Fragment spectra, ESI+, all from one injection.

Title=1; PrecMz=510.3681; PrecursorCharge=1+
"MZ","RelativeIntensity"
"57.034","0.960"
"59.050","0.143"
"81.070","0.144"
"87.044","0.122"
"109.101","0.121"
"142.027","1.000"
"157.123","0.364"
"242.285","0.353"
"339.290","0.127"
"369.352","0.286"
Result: Ion formula probably C29H53NO4P+. A better scan would help confirm this. Elutes at 312 s.
Peak assignments: 369.352: C27H45+; 242.285: C16H36N+; 142.027: C2H9NO4P+; 109.101: C8H13+; 81.070: C6H9+; 59.050: C3H7O+; 57.034: C3H5O+
Ranked candidates for C29H52NO4P [M+H]+: CC(C)CCCC(C)C1CCC2C3CC=C4CC(OP(=O)(O)OCCN)CCC4(C)C3CCC12C, p=0.19; something else, p=0.81

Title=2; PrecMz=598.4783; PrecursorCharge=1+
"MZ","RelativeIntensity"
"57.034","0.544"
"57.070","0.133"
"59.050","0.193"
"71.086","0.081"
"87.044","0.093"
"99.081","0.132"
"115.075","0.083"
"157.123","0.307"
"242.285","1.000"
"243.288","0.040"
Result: Small ions: 87.044 C4H7O2+, 71.086 C5H11+, 59.050 C3H7O+, 57.070 C4H9+, 57.034 C3H5O+. Elutes at 309 s.

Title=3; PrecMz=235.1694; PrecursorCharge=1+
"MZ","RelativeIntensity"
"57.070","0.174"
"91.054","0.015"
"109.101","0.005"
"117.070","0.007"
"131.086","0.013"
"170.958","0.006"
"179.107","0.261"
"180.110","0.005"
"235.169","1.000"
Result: Tentatively 3,5-Ditert-butyl-4-hydroxybenzaldehyde, CC(C)(C)c1cc(C=O)cc(C(C)(C)C)c1O or a related isomer (C15H22O2, [M+H]+). Elutes at 312 s.
Peak assignments: 235.169: C15H23O2+ precursor; 179.107: C11H15O2+ loss of C4H8; 131.086: C10H11+; 91.054: C7H7+; 57.070: C4H9+
Ranked candidates for C15H22O2 [M+H]+: 3,5-Ditert-butyl-4-hydroxybenzaldehyde, CC(C)(C)c1cc(C=O)cc(C(C)(C)C)c1O, p=0.44; 3,5-Di-tert-butylsalicylaldehyde, CC(C)(C)c1cc(C=O)c(O)c(C(C)(C)C)c1, p=0.06; something else, p=0.50

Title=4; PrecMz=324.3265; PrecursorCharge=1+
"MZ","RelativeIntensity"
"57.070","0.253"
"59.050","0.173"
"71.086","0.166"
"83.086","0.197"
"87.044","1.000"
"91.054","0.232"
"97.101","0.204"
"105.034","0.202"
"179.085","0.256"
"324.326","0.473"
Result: Ion formula probably C21H42NO+. This ion alone may not settle the call. Elutes at 313 s.
Peak assignments: 324.326: C21H42NO+ precursor; 97.101: C7H13+; 91.054: C7H7+; 83.086: C6H11+; 71.086: C5H11+; 59.050: C3H7O+; 57.070: C4H9+

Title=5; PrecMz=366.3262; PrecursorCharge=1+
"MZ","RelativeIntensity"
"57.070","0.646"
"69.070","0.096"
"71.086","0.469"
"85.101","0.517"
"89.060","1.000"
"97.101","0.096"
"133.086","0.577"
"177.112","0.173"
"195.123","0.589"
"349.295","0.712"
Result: Small ions: 97.101 C7H13+, 89.060 C4H9O2+, 85.101 C6H13+, 71.086 C5H11+, 69.070 C5H9+, 57.070 C4H9+. Possible markers: 89.060 (polyethylene glycol unit). Elutes at 315 s.

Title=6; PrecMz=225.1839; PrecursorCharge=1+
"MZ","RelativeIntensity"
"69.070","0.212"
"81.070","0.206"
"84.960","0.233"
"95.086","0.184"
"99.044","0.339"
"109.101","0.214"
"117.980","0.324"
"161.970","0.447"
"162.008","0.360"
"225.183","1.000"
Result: Small ions: 109.101 C8H13+, 95.086 C7H11+, 81.070 C6H9+, 69.070 C5H9+. Elutes at 315 s.

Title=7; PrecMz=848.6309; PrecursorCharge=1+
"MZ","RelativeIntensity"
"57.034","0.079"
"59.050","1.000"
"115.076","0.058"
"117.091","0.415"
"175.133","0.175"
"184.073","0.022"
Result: [M+NH4]+ of C42H86O15, probably CC(O)COC(C)COC(C)COC(C)COC(C)COC(C)COC(C)COC(C)COC(C)COC(C)COC(C)COC(C)COC(C)COC(C)CO. Class: Organooxygen compounds. Elutes at 311 s.
Peak assignments: 175.133: C9H19O3+; 117.091: C6H13O2+; 115.076: C6H11O2+; 59.050: C3H7O+; 57.034: C3H5O+
Ranked candidates for C42H86O15 [M+NH4]+: CC(O)COC(C)COC(C)COC(C)COC(C)COC(C)COC(C)COC(C)COC(C)COC(C)COC(C)COC(C)COC(C)COC(C)CO, p=0.80; something else, p=0.20

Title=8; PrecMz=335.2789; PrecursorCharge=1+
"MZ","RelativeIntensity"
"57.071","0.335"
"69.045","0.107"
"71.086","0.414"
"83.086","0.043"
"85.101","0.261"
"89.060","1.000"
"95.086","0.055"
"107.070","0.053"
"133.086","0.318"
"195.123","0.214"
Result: Tentatively 2-[2-[2-(2-decoxyethoxy)ethoxy]ethoxy]ethanol, CCCCCCCCCCOCCOCCOCCOCCO or a related isomer (C18H38O5, [M+H]+). Class: Organooxygen compounds. Elutes at 309 s.
Peak assignments: 195.123: C8H19O5+; 107.070: C4H11O3+; 95.086: C7H11+; 85.101: C6H13+; 83.086: C6H11+; 71.086: C5H11+; 57.071: C4H9+
Ranked candidates for C18H38O5 [M+H]+: 2-[2-[2-(2-decoxyethoxy)ethoxy]ethoxy]ethanol, CCCCCCCCCCOCCOCCOCCOCCO, p=0.69; something else, p=0.31

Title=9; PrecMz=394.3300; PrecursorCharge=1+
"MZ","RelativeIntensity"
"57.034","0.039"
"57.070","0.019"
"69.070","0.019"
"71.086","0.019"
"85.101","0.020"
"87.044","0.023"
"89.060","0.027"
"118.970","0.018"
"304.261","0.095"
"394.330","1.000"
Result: Small ions: 89.060 C4H9O2+, 87.044 C4H7O2+, 85.101 C6H13+, 71.086 C5H11+, 69.070 C5H9+, 57.070 C4H9+, 57.034 C3H5O+. Possible markers: 89.060 (polyethylene glycol unit). Elutes at 315 s.

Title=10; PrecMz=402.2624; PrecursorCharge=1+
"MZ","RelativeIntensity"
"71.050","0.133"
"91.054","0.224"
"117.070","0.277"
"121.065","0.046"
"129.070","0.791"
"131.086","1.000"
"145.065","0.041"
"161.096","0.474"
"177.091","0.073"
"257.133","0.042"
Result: Ion formula probably C24H36NO4+. A better scan would help confirm this. Elutes at 306 s.
Peak assignments: 177.091: C11H13O2+; 161.096: C11H13O+; 145.065: C10H9O+; 131.086: C10H11+; 129.070: C10H9+; 121.065: C8H9O+; 117.070: C9H9+; 91.054: C7H7+; 71.050: C4H7O+

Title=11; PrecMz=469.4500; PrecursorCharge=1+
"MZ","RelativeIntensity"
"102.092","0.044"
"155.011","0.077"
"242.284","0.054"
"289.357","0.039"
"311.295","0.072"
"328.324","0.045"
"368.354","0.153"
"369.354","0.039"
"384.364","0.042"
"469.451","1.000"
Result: No confident match or formula. Elutes at 311 s.

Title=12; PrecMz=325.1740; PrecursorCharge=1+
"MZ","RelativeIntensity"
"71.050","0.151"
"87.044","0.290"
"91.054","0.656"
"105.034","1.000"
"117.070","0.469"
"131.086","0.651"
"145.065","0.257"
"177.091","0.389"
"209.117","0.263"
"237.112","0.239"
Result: Ion formula probably C16H25N2O5+. The call may need more than this one scan. Elutes at 308 s.
Peak assignments: 237.112: C13H17O4+ loss of C3H8N2O; 209.117: C12H17O3+; 177.091: C11H13O2+; 145.065: C10H9O+; 131.086: C10H11+; 117.070: C9H9+; 105.034: C7H5O+; 91.054: C7H7+; 87.044: C4H7O2+; 71.050: C4H7O+

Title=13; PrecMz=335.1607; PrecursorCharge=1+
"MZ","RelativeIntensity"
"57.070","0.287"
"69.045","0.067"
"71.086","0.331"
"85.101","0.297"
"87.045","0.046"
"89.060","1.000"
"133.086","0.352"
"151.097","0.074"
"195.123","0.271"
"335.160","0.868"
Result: Ranked ion formulas (unconfirmed): C17H23N2O5+, score 0.69. If right, neutral C17H22N2O5, [M+H]+. Assuming C17H23N2O5+: peaks explained: 151.097 C6H15O4+, 87.045 C4H7O2+, 85.101 C6H13+, 71.086 C5H11+, 69.045 C3H5N2+, 57.070 C4H9+. Elutes at 311 s.

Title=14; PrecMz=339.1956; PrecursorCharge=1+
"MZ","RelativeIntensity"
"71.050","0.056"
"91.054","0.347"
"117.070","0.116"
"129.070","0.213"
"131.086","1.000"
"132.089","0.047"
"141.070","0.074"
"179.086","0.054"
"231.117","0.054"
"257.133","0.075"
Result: Likely formula C22H26O3 ([M+H]+, ion C22H27O3+). Elutes at 308 s.
Peak assignments: 257.133: C20H17+ loss of C2H10O3; 179.086: C14H11+; 141.070: C11H9+; 131.086: C10H11+; 129.070: C10H9+; 117.070: C9H9+; 91.054: C7H7+; 71.050: C4H7O+

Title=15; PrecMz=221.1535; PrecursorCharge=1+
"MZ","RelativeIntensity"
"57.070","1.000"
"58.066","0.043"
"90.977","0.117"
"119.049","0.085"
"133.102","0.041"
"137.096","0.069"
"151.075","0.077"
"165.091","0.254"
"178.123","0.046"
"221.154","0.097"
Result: [M+H]+ of C14H20O2, probably 2,6-Di-tert-butyl-1,4-benzoquinone, CC(C)(C)C1=CC(=O)C=C(C(C)(C)C)C1=O. Class: Prenol lipids. Elutes at 309 s.
Peak assignments: 221.154: C14H21O2+ precursor; 165.091: C10H13O2+ (*C1=CC(=O)C=C(C(C)(C)C)C1=O); 151.075: C9H11O2+ loss of C5H10; 137.096: C9H13O+ loss of C5H8O; 133.102: C10H13+ loss of C4H8O2; 119.049: C8H7O+; 57.070: C4H9+ (*C(C)(C)C)
Ranked candidates for C14H20O2 [M+H]+: 2,6-Di-tert-butyl-1,4-benzoquinone, CC(C)(C)C1=CC(=O)C=C(C(C)(C)C)C1=O, p=0.78; CC(C)(C)C1=CC(=O)C(C(C)(C)C)=CC1=O, p=0.08; something else, p=0.14

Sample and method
MS platform: Q Exactive
Run type: blank
Method: C18 positive ESI, Q Exactive
Study: Amerindians UrbanizationGradient
Keywords: feces, urine, skin, urban
Repository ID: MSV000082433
